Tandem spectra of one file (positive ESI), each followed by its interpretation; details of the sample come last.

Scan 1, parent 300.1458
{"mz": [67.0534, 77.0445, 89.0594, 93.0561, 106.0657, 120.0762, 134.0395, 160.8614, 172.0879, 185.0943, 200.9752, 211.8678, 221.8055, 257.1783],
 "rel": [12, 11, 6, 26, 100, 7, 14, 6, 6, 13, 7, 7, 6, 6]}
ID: By mass alone: 89.0594 C4H9O2+, 67.0534 C5H7+. It comes off at 267 s.

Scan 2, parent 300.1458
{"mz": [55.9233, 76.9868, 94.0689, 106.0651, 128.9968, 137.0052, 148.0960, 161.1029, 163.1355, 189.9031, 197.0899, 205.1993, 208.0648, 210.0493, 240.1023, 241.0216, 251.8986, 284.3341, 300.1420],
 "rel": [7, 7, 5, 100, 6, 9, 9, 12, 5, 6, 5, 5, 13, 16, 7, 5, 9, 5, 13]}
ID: By mass alone: 148.0960 C6H14NO3+, 106.0651 C7H8N+. It comes off at 242 s.

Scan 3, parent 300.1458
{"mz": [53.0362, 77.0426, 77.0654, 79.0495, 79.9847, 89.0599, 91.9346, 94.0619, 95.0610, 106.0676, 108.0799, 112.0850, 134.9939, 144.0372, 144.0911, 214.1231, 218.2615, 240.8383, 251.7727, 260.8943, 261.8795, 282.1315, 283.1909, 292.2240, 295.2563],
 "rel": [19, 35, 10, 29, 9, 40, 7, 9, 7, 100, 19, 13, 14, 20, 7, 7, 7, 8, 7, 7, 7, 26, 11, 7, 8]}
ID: By mass alone: 108.0799 C7H10N+, 89.0599 C4H9O2+. Often a marker: 89.0599 (polyethylene glycol unit); isomers are possible. It comes off at 275 s.

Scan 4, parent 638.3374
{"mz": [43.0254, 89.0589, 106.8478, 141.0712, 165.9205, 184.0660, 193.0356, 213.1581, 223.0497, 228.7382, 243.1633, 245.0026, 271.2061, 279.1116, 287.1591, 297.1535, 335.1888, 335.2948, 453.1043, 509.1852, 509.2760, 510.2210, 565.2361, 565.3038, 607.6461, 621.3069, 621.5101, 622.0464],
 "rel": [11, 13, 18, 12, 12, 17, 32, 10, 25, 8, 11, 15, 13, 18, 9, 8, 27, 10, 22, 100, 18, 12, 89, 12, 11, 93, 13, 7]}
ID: Precursor loses NH3 to 621.3069. By mass alone: 89.0589 C4H9O2+. It comes off at 223 s.

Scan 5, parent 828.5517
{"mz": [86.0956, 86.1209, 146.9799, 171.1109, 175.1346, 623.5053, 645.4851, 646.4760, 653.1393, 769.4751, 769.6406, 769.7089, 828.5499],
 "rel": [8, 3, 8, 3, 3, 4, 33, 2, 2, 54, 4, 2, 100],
 "assignment": ["C5H12N+", "", "", "", "", "", "", "C33H70NNaO7P+ (loss of C13H10O)", "", "C43H71NaO8P+ (loss of C3H9N)", "", "", "C46H80NNaO8P+ precursor"]}
ID: C46H80NNaO8P+; most likely C46H80NO8P as [M+Na]+. No structure assigned. It comes off at 285 s.

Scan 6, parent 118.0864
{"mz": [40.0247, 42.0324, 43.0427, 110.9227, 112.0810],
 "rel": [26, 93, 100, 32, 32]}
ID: The ion is C5H12NO2+. It comes off at 261 s.

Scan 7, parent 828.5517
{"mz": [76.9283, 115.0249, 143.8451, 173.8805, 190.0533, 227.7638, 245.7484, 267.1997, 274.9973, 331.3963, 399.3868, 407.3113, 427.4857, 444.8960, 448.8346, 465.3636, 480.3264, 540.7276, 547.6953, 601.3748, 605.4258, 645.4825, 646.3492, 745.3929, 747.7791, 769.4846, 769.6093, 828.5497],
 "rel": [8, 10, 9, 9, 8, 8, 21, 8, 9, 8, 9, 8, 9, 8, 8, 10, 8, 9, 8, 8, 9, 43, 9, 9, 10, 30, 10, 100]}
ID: Tentatively the lipid PC O-38:7;O (C46H80NO8P, [M+Na]+). It comes off at 295 s.

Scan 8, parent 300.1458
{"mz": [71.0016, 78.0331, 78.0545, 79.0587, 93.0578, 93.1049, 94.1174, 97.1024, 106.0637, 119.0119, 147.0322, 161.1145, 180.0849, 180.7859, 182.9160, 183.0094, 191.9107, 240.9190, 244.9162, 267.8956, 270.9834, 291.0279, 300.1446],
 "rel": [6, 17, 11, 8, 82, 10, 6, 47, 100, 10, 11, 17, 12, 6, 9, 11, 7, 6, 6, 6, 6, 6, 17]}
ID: By mass alone: 78.0545 C2H8NO2+, 78.0331 C5H4N+. It comes off at 213 s.

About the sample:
Source: Rattus norvegicus
Study design: Rats were fed diets differing in starch type (control amylopectin starch, high-amylose resistant starch, whole grain waxy flour, whole grain high-amylose flour). Plasma metabolites, especially indoles and bile salts that gut microbiota may modify, were profiled by mass spectrometry.
Group: pooled sample per diet group
Material: plasma
Method: lipidomics CSH MS/MS positive
Treatment: resistant starch (high-amylose starch)
Dataset: Metabolomics Workbench ST000343 - GNPS - Modification of metabolites by gut microbiota in response to diet
Keywords: Metabolomics Workbench, ST000343, Case-Control (3 groups)
Repository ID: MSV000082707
